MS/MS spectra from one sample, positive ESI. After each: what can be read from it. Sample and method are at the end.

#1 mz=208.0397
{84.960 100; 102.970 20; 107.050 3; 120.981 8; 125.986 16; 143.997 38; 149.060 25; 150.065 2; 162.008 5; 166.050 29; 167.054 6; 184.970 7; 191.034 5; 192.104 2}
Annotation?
Reads as calcium adduct ion (CaC7H10N3O2+). A better scan would help confirm this. (p = 0.79). It comes off at 1.6 min.

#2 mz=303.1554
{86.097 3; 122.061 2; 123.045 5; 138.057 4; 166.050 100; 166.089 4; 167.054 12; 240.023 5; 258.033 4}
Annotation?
Ion C13H23N2O6+, likely [M+NH4]+ of C13H19NO6; structure open. A better scan would help confirm this. (p = 0.71). It comes off at 1.6 min.
Peak formulas, by exact mass: 166.050: C8H8NO3+

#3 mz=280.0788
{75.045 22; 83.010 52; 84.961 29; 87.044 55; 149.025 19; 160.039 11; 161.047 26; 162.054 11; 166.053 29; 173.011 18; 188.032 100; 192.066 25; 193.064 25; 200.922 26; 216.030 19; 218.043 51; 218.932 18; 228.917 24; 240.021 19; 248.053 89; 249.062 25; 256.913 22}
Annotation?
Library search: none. Formula: undetermined. Losses from the precursor: CH4O to 248.053. Small ions: 87.044 C4H7O2+. It comes off at 1.6 min.

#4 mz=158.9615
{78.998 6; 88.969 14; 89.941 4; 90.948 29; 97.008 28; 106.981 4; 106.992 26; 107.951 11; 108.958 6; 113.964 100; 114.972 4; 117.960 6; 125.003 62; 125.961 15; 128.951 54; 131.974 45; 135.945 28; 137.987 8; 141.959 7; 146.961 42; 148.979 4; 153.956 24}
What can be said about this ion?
Likely inorganic or metal-containing ion. (p = 0.80). It comes off at 1.6 min.

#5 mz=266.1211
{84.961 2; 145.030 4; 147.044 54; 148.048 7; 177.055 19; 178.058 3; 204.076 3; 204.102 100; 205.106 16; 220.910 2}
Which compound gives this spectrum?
Ion C14H20NO2S+, likely [M]+ of C14H20NO2S; structure open. (p = 0.86). It comes off at 1.6 min.
Structure candidates for C14H20NO2S [M]+, most likely first: 0.24 C[S+](C)CCCNC(=O)C=Cc1ccc(O)cc1 (in silico) | 0.76 something else
Peak formulas, by exact mass: 147.044: C9H7O2+ | 204.102: C12H14NO2+

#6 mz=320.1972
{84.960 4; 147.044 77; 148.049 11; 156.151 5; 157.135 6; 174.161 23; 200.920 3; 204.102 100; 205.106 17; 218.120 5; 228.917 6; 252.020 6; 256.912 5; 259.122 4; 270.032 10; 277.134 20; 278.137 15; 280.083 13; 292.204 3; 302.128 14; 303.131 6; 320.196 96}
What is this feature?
Tentative composition C17H26N3O3+. This ion alone may not settle the call. (p = 0.54). It comes off at 1.6 min.
Peak formulas, by exact mass: 147.044: C9H7O2+ | 174.161: C8H20N3O+ | 204.102: C12H14NO2+ | 320.196: C17H26N3O3+ (precursor)

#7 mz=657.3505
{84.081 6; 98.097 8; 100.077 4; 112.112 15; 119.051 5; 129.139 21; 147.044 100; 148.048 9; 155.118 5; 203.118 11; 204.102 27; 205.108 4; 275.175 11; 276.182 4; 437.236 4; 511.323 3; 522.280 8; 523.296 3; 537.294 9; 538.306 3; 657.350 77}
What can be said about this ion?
Tentative composition C34H49N4O9+. (p = 0.74). It comes off at 1.6 min.
Structure candidates for C34H48N4O9 [M+H]+, most likely first: 0.11 O=C1CC(c2ccc(O)cc2)NCCCNCCCCN(C(=O)C=Cc2ccc(OC3OC(CO)C(O)C(O)C3O)cc2)CCCN1 (in silico) | 0.03 O=C1CC(c2ccc(OC3OC(CO)C(O)C(O)C3O)cc2)NCCCNCCCCN(C(=O)C=Cc2ccc(O)cc2)CCCN1 (in silico) | 0.86 something else
Peak formulas, by exact mass: 84.081: C5H10N+ | 98.097: C6H12N+ | 100.077: C5H10NO+ | 112.112: C7H14N+ | 129.139: C7H17N2+ | 147.044: C9H7O2+ | 155.118: C8H15N2O+ | 203.118: C12H15N2O+ | 204.102: C12H14NO2+ | 275.175: C16H23N2O2+ | 522.280: C26H40N3O8+ | 657.350: C34H49N4O9+ (precursor)

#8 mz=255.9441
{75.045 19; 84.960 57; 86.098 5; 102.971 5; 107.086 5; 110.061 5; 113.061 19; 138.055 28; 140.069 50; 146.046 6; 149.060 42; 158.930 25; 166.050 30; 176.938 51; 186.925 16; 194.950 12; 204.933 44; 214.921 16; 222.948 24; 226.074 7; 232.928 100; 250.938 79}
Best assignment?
Likely inorganic or metal-containing ion. (p = 0.80). It comes off at 1.6 min.

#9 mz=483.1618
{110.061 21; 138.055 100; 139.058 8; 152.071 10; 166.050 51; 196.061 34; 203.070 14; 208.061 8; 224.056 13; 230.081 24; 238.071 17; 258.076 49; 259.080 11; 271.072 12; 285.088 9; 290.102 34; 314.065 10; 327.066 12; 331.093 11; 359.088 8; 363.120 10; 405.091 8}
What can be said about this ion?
Tentative composition C21H27N2O11+. (p = 0.62). It comes off at 1.7 min.
Peak formulas, by exact mass: 138.055: C7H8NO2+ | 152.071: C8H10NO2+ | 166.050: C8H8NO3+ | 196.061: C9H10NO4+ | 203.070: C12H11O3+ | 208.061: C10H10NO4+ | 224.056: C10H10NO5+ | 230.081: C13H12NO3+ | 238.071: C11H12NO5+ | 258.076: C14H12NO4+ | 271.072: C14H11N2O4+ | 285.088: C15H13N2O4+ | 290.102: C15H16NO5+ | 327.066: C9H15N2O11+ | 331.093: C16H15N2O6+ | 363.120: C17H19N2O7+ | 405.091: C18H17N2O9+

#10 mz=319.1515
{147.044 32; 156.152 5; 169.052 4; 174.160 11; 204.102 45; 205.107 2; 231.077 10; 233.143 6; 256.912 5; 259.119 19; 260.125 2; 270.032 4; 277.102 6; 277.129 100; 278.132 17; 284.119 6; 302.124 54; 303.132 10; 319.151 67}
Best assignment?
Tentative composition C14H19N6O3+. (p = 0.77). It comes off at 1.7 min.
Peak formulas, by exact mass: 147.044: C9H7O2+ | 231.077: C12H11N2O3+ | 259.119: C13H15N4O2+ | 277.129: C13H17N4O3+ | 302.124: C14H16N5O3+ | 303.132: C14H17N5O3+• | 319.151: C14H19N6O3+ (precursor)

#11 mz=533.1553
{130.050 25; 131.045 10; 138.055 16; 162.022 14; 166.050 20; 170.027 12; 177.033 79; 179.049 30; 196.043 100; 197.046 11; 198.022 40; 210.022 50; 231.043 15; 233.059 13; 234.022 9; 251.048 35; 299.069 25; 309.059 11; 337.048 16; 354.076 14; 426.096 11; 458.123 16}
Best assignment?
Ion C20H29N4O11S+, likely [M+H]+ of C20H28N4O11S; structure open. (p = 0.81). It comes off at 1.7 min.
Peak formulas, by exact mass: 130.050: C5H8NO3+ | 131.045: C4H7N2O3+ | 138.055: C7H8NO2+ | 162.022: C5H8NO3S+ | 166.050: C8H8NO3+ | 170.027: C7H8NO2S+ | 196.043: C9H10NO2S+ | 198.022: C8H8NO3S+ | 210.022: C9H8NO3S+ | 234.022: C11H8NO3S+ | 299.069: C12H15N2O5S+ | 337.048: C14H13N2O6S+ | 354.076: C14H16N3O6S+ | 426.096: C17H20N3O8S+ | 458.123: C18H24N3O9S+

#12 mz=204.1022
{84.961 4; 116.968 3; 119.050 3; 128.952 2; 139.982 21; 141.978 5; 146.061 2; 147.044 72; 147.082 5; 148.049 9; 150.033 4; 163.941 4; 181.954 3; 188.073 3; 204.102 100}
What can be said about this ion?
Tentative composition C12H14NO2+. (p = 0.67). It comes off at 1.7 min.
Peak formulas, by exact mass: 147.044: C9H7O2+ | 204.102: C12H14NO2+ (precursor)

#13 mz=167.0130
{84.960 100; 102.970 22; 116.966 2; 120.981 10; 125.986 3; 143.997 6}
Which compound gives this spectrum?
Likely inorganic or metal-containing ion. (p = 0.80). It comes off at 1.7 min.

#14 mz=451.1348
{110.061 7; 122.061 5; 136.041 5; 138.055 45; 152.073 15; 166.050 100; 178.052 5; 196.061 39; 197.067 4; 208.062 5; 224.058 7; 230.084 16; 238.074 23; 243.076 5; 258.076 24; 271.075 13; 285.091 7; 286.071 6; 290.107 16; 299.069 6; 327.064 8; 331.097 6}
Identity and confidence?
Tentatively HDMBOA, COc1ccc2c(c1)OC(O)C(=O)N2OC (C10H11NO5, [2M+H]+). This ion alone may not settle the call. (p = 0.54). It comes off at 1.7 min.
Peak formulas, by exact mass: 110.061: C6H8NO+ | 138.055: C7H8NO2+ | 166.050: C8H8NO3+ | 196.061: C9H10NO4+ | 208.062: C10H10NO4+ | 230.084: C16H10N2+• | 238.074: C14H10N2O2+• | 243.076: C13H11N2O3+ | 258.076: C14H12NO4+ | 271.075: C19H11O2+ | 286.071: C15H12NO5+ | 290.107: C18H14N2O2+•

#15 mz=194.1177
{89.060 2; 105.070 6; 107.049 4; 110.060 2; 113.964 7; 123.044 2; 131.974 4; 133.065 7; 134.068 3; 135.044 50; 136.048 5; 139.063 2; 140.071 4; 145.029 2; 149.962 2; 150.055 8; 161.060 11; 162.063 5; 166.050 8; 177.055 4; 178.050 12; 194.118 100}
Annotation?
Ion C11H16NO2+, likely [M+H]+ of C11H15NO2; structure open. (p = 0.70). It comes off at 1.7 min.
Peak formulas, by exact mass: 105.070: C8H9+ | 107.049: C7H7O+ | 133.065: C9H9O+ | 135.044: C8H7O2+ | 140.071: C7H10NO2+ | 150.055: C8H8NO2+ | 194.118: C11H16NO2+ (precursor)

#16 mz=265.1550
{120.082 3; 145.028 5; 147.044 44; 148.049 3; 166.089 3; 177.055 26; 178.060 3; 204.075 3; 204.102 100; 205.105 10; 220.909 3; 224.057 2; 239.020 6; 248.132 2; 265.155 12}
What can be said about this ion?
[M+H]+ of C14H20N2O3, probably Feruloylputrescine, COc1cc(C=CC(=O)NCCCCN)ccc1O. (p = 0.79). It comes off at 1.7 min.
Structure candidates for C14H20N2O3 [M+H]+, most likely first: 0.79 Feruloylputrescine, COc1cc(C=CC(=O)NCCCCN)ccc1O | 0.03 COc1ccc(C=CC(=O)NCCCCN)cc1O | 0.18 something else
Peak formulas, by exact mass: 145.028: C9H5O2+ | 147.044: C9H7O2+ coumaroyl acylium | 177.055: C10H9O3+ feruloyl acylium | 204.102: C12H14NO2+ | 265.155: C14H21N2O3+ (precursor)

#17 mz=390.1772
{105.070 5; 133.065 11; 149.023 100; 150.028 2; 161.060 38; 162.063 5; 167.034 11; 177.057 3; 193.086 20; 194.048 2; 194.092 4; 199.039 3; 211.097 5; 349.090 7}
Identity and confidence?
Tentatively Syringin, COc1cc(C=CCO)cc(OC)c1OC1OC(CO)C(O)C(O)C1O or a related isomer (C17H24O9, [M+NH4]+). (p = 0.55). It comes off at 1.7 min.
Structure candidates for C17H24O9 [M+NH4]+, most likely first: 0.55 Syringin, COc1cc(C=CCO)cc(OC)c1OC1OC(CO)C(O)C(O)C1O | 0.04 COc1ccc(C=CCO)c(OC)c1OC1OC(CO)C(O)C(O)C1O | 0.03 C=CC(O)c1cc(OC)c(OC2OC(CO)C(O)C(O)C2O)c(OC)c1 | 0.38 something else
Peak formulas, by exact mass: 105.070: C8H9+ | 133.065: C9H9O+ | 149.023: C8H5O3+ | 161.060: C10H9O2+ | 167.034: C8H7O4+ | 193.086: C11H13O3+ | 211.097: C11H15O4+

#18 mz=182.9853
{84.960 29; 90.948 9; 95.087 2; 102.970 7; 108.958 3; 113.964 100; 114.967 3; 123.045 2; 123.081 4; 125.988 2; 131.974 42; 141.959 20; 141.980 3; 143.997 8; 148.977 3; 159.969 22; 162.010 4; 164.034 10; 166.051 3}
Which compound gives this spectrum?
Likely inorganic or metal-containing ion. (p = 0.80). It comes off at 1.7 min.

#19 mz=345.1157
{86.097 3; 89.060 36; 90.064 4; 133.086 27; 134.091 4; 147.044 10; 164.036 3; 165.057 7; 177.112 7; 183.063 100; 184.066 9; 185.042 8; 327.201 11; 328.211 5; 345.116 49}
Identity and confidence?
Ion C13H22NaO9+, likely [M+Na]+ of C13H22O9; structure open. (p = 0.86). It comes off at 1.7 min.
Peak formulas, by exact mass: 89.060: C4H9O2+ | 133.086: C6H13O3+ | 147.044: C9H7O2+ | 177.112: C8H17O4+ | 183.063: C7H12NaO4+ | 185.042: C6H10NaO5+ | 345.116: C13H22NaO9+ (precursor)

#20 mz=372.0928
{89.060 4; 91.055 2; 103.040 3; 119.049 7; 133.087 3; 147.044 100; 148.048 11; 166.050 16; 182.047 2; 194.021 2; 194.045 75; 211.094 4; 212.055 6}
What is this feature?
Tentative composition C15H18NO10+. (p = 0.52). It comes off at 1.8 min.
Structure candidates for C15H14O10 [M+NH4]+, most likely first: 0.30 O=C(O)CC(O)(C(=O)O)C(OC(=O)C=Cc1ccc(O)cc1)C(=O)O | 0.70 something else
Peak formulas, by exact mass: 119.049: C8H7O+ | 147.044: C9H7O2+ | 166.050: C8H8NO3+ | 194.045: C9H8NO4+ | 212.055: C9H10NO5+

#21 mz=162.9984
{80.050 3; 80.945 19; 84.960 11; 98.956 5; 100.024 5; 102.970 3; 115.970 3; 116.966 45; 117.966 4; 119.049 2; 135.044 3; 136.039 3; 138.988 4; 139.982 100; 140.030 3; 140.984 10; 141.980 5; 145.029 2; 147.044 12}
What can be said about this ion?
Likely inorganic or metal-containing ion. (p = 0.80). It comes off at 1.8 min.

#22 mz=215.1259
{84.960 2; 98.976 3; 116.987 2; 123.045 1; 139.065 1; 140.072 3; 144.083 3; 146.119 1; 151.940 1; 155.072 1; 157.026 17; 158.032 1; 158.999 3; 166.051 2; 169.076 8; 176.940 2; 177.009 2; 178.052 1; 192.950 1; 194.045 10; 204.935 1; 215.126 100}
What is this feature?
Tentative composition C9H20NaO4+. This ion alone may not settle the call. It comes off at 1.8 min.

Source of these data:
Organism: Zea mays
MS platform: Q-Exactive
Preparation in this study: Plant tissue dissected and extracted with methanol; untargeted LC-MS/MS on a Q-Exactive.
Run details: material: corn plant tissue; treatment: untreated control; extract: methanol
Data set: Corn-Bacillus Interaction V
